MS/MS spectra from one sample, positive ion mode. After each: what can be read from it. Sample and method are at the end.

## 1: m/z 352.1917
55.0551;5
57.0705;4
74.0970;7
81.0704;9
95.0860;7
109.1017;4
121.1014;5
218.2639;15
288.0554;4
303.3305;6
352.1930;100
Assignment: C17H31NNaO3S+; most likely C17H31NO3S as [M+Na]+. No structure assigned. Likely class: Carboxylic acids and derivatives. This ion alone may not settle the call. tR 10.2 min.
Fragment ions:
  55.0551: C4H7+
  57.0705: C4H9+
  74.0970: C4H12N+
  81.0704: C6H9+
  95.0860: C7H11+
  109.1017: C8H13+
  121.1014: C9H13+
  352.1930: precursor

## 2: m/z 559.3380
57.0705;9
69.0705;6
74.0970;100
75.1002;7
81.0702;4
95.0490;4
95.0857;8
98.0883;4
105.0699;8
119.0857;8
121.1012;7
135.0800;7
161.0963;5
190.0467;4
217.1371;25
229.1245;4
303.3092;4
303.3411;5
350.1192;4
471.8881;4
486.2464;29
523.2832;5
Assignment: By mass alone: 121.1012 C9H13+, 119.0857 C9H11+, 105.0699 C8H9+, 95.0857 C7H11+, 74.0970 C4H12N+, 69.0705 C5H9+, 57.0705 C4H9+. Tentative formulas, best first: C31H47N2O7+, score 0.22. tR 10.3 min.

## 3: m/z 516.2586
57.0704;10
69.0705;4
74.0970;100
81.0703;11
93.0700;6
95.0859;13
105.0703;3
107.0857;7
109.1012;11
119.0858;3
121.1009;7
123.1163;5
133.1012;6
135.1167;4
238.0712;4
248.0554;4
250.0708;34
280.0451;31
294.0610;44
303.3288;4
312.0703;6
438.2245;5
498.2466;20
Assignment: By mass alone: 133.1012 C10H13+, 109.1012 C8H13+, 107.0857 C8H11+, 95.0859 C7H11+, 93.0700 C7H9+, 81.0703 C6H9+, 74.0970 C4H12N+, 57.0704 C4H9+. tR 10.3 min.

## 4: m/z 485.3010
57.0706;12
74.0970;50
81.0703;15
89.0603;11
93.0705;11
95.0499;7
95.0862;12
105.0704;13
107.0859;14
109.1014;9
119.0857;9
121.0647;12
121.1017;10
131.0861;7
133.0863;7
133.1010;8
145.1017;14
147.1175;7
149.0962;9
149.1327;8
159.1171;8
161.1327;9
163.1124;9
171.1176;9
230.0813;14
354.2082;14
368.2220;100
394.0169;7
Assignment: Ion formula probably C28H41N2O5+. tR 10.4 min.
Fragment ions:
  57.0706: C4H9+
  74.0970: C4H12N+
  81.0703: C6H9+
  93.0705: C7H9+
  95.0499: C6H7O+
  95.0862: C7H11+
  105.0704: C8H9+
  107.0859: C8H11+
  109.1014: C8H13+
  119.0857: C9H11+
  121.0647: C8H9O+
  121.1017: C9H13+
  131.0861: C10H11+
  133.1010: C10H13+
  145.1017: C11H13+
  147.1175: C11H15+
  149.0962: C10H13O+
  149.1327: C11H17+
  159.1171: C12H15+
  161.1327: C12H17+
  163.1124: C11H15O+
  171.1176: C13H15+
  230.0813: C13H12NO3+
  354.2082: C22H28NO3+
  368.2220: C23H30NO3+

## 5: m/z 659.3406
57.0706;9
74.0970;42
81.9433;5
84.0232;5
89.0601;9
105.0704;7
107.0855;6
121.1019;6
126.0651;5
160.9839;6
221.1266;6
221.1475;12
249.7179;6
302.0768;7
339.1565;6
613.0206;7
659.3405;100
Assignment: By mass alone: 121.1019 C9H13+, 107.0855 C8H11+, 105.0704 C8H9+, 89.0601 C4H9O2+, 74.0970 C4H12N+. tR 10.4 min.

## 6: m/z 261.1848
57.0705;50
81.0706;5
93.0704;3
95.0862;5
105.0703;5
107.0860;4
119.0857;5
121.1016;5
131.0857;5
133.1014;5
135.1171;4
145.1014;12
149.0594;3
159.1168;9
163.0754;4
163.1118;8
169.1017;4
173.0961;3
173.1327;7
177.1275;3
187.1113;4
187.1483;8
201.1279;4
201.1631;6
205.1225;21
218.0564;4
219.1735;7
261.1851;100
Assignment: C17H25O2+; most likely C17H24O2 as [M+H]+. No structure assigned. tR 10.4 min.
Fragment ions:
  57.0705: C4H9+
  81.0706: C6H9+
  93.0704: C7H9+
  95.0862: C7H11+
  105.0703: C8H9+
  107.0860: C8H11+
  119.0857: C9H11+
  121.1016: C9H13+
  131.0857: C10H11+
  133.1014: C10H13+
  135.1171: C10H15+
  145.1014: C11H13+
  149.0594: C9H9O2+
  159.1168: C12H15+
  163.0754: C10H11O2+ loss of C7H14
  163.1118: C11H15O+ loss of C6H10O
  173.0961: C12H13O+ loss of C5H12O
  173.1327: C13H17+ loss of C4H8O2
  177.1275: C12H17O+ loss of C5H8O
  187.1113: C13H15O+ loss of C4H10O
  187.1483: C14H19+ loss of C3H6O2
  201.1279: C14H17O+ loss of C3H8O
  205.1225: C13H17O2+ loss of C4H8
  261.1851: precursor

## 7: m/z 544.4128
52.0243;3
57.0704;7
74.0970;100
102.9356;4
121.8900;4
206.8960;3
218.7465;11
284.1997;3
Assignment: By mass alone: 74.0970 C4H12N+, 57.0704 C4H9+. Tentative formulas, best first: C30H59NO5P+, score 0.25. tR 10.5 min.

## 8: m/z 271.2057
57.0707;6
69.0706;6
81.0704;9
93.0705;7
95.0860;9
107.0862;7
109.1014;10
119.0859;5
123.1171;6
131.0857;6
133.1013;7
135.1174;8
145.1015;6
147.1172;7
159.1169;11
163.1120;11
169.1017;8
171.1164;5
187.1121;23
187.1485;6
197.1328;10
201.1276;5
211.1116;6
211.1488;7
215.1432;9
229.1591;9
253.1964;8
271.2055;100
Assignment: Ion formula C19H27O+; adduct and structure open. This scan alone may not settle the call. tR 10.6 min.
Fragment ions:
  57.0707: C4H9+
  69.0706: C5H9+
  81.0704: C6H9+
  93.0705: C7H9+
  95.0860: C7H11+
  107.0862: C8H11+
  109.1014: C8H13+
  119.0859: C9H11+
  123.1171: C9H15+
  131.0857: C10H11+
  133.1013: C10H13+
  135.1174: C10H15+
  145.1015: C11H13+
  147.1172: C11H15+
  159.1169: C12H15+
  163.1120: C11H15O+
  169.1017: C13H13+
  171.1164: C13H15+
  187.1121: C13H15O+ loss of C6H12
  187.1485: C14H19+ loss of C5H8O
  197.1328: C15H17+ loss of C4H10O
  201.1276: C14H17O+ loss of C5H10
  211.1488: C16H19+ loss of C3H8O
  215.1432: C15H19O+ loss of C4H8
  229.1591: C16H21O+ loss of C3H6
  253.1964: C19H25+ loss of H2O
  271.2055: precursor
Structure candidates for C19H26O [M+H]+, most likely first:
  CC(C)c1ccc2c(c1)C(=O)CC1C(C)CCCC21C (in silico), p=0.07
  1,1,4a-trimethyl-7-propan-2-yl-3,4-dihydro-2H-fluoren-9-ol, CC(C)c1ccc2c(c1)C(O)=C1C(C)(C)CCCC12C, p=0.05
  none of these, p=0.88

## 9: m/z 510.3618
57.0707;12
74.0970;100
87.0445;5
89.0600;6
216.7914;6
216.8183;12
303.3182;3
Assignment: By mass alone: 89.0600 C4H9O2+, 74.0970 C4H12N+. Tentative formulas, best first: C29H52NO4S+, score 0.11. tR 10.8 min.

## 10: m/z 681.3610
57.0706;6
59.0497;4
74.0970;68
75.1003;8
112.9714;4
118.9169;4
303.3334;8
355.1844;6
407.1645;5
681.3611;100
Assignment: By mass alone: 74.0970 C4H12N+, 59.0497 C3H7O+. tR 10.9 min.

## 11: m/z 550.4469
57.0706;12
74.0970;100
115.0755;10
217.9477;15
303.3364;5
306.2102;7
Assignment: Tentative formulas, best first: C33H60NO5+, score 0.71. If C33H60NO5+: assigned ions: 115.0755 C6H11O2+, 57.0706 C4H9+. tR 11.1 min.

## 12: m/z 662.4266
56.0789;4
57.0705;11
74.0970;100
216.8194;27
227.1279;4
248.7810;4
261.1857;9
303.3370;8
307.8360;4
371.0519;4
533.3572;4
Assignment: By mass alone: 74.0970 C4H12N+, 57.0705 C4H9+. Tentative formulas, best first: C37H60NO9+, score 0.49. tR 11.1 min.

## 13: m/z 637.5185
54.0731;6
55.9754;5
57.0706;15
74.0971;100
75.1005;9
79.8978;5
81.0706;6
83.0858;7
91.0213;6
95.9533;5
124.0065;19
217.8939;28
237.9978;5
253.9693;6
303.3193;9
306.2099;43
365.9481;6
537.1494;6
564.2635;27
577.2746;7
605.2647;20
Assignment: By mass alone: 83.0858 C6H11+, 74.0971 C4H12N+. Tentative formulas, best first: C34H73N2O6S+, score 0.12. tR 11.2 min.

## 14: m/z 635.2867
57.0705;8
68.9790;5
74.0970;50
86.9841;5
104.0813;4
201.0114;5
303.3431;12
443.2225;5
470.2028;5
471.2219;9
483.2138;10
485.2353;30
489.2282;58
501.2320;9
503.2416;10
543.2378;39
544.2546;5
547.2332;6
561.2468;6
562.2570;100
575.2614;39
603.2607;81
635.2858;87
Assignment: C37H39N4O6+; most likely C37H38N4O6 as [M+H]+. No structure assigned. Likely class: Tetrapyrroles and derivatives. tR 11.3 min.
Fragment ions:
  57.0705: C4H9+
  74.0970: C4H12N+
  104.0813: C3H10N3O+
  443.2225: C29H31O4+
  485.2353: C32H29N4O+
  489.2282: C30H33O6+
  503.2416: C29H33N3O5+•
  543.2378: C31H33N3O6+•
  603.2607: C36H35N4O5+ loss of CH4O
  635.2858: precursor

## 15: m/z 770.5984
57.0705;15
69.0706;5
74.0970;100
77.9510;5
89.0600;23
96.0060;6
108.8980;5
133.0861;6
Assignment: Ion formula probably C40H84NO12+. This ion alone may not settle the call. tR 11.3 min.
Fragment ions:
  57.0705: C4H9+
  69.0706: C5H9+
  74.0970: C4H12N+
  89.0600: C4H9O2+
  133.0861: C6H13O3+

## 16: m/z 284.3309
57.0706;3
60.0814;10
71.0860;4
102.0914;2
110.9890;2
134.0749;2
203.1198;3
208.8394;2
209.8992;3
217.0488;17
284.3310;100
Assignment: Ion formula C19H42N+; adduct and structure open. tR 11.3 min.

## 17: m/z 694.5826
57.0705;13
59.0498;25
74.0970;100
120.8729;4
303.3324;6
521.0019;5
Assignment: By mass alone: 74.0970 C4H12N+, 57.0705 C4H9+. Tentative formulas, best first: C38H80NO9+, score 0.41. tR 11.4 min.

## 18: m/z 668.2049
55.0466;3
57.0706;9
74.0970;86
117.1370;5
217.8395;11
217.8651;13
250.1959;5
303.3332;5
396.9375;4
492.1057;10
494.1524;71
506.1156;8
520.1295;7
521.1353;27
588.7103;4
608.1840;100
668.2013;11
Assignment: Losses from the precursor: C2H4O2 to 608.1840. By mass alone: 74.0970 C4H12N+. tR 11.4 min.

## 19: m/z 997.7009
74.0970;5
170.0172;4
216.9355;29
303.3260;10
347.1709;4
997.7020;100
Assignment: Ion formula C50H102NaO17+; adduct and structure open. This ion alone may not settle the call. tR 11.8 min.

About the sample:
Source given for the study: environmental samples
Mass spectrometer: Q Exactive HF
Preparation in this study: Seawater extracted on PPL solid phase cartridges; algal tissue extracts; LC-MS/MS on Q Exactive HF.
Run details: extract: PPL solid phase extraction; material: seawater dissolved organic matter; water position: Mid_water; setting: kelp forest site 1
Dataset: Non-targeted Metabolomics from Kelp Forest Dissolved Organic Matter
